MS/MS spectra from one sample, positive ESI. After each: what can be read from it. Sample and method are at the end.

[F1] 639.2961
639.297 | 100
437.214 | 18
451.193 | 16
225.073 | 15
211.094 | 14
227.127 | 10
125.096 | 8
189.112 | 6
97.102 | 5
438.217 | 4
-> Ion formula probably C30H48NaO13+. Elutes at 269 s.
Annotated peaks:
  97.102 C7H13+
  189.112 C9H17O4+
  211.094 C9H16NaO4+
  225.073 C9H14NaO5+
  227.127 C12H19O4+
  437.214 C21H34NaO8+
  451.193 C21H32NaO9+
  639.297 C30H48NaO13+ precursor

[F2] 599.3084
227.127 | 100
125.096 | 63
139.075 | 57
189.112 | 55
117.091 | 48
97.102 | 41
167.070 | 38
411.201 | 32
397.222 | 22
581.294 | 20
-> C30H47O12+; most likely C30H46O12 as [M+H]+. No structure assigned. (p = 0.74). Elutes at 271 s.
Annotated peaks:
  97.102 C7H13+
  117.091 C6H13O2+
  139.075 C8H11O2+
  167.070 C9H11O3+
  189.112 C9H17O4+
  227.127 C12H19O4+
  397.222 C21H33O7+
  411.201 C21H31O8+
  581.294 C30H45O11+ loss of H2O

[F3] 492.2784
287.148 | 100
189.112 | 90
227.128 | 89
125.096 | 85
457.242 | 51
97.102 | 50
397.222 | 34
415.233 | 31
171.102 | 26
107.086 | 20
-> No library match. No confident formula. Losses from the precursor: H2O + NH3 to 457.242. Low-mass fragments fit 171.102 C9H15O3+, 107.086 C8H11+, 97.102 C7H13+. Elutes at 275 s.

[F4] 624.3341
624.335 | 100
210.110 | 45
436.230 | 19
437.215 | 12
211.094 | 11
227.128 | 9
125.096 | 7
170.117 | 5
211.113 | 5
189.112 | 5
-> C30H51NNaO11+; most likely C30H51NO11 as [M+Na]+. No structure assigned. (p = 0.81). Elutes at 276 s.
Annotated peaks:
  170.117 C9H16NO2+
  189.112 C9H17O4+
  210.110 C9H17NNaO3+
  211.094 C9H16NaO4+
  227.128 C12H19O4+
  436.230 C21H35NNaO7+
  624.335 C30H51NNaO11+ precursor

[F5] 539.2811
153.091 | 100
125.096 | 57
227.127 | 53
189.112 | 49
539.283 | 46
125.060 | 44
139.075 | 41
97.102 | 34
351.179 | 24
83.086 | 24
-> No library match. Ranked ion formulas (unconfirmed): C23H43N2O12+ (95% of fragment height). The first would be C23H42N2O12 as [M+H]+. Under C23H43N2O12+: peaks explained: 227.127 C12H19O4+, 189.112 C9H17O4+, 153.091 C9H13O2+, 139.075 C8H11O2+, 125.060 C7H9O2+, 97.102 C7H13+, 83.086 C6H11+. Elutes at 276 s.

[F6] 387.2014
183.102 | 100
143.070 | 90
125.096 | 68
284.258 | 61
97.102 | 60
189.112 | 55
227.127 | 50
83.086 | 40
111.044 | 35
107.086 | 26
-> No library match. No confident formula. Low-mass fragments fit 143.070 C7H11O3+, 111.044 C6H7O2+, 107.086 C8H11+, 97.102 C7H13+, 83.086 C6H11+. Elutes at 276 s.

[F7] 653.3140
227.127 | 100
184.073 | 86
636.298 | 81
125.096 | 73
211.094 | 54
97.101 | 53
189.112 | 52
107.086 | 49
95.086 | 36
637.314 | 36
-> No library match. No confident formula. Low-mass fragments fit 107.086 C8H11+, 97.101 C7H13+, 95.086 C7H11+. Elutes at 278 s.

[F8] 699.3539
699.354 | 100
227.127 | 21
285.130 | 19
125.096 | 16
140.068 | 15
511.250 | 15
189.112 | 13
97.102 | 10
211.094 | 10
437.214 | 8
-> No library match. No confident formula. Low-mass fragments fit 97.102 C7H13+. Elutes at 281 s.

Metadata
Listed for the study as a whole: Homo sapiens, environmental samples
Mass spectrometer: Orbitrap (Q-Exactive)
Study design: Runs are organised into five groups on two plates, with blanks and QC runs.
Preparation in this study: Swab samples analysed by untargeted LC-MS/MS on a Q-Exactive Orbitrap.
Material: swab
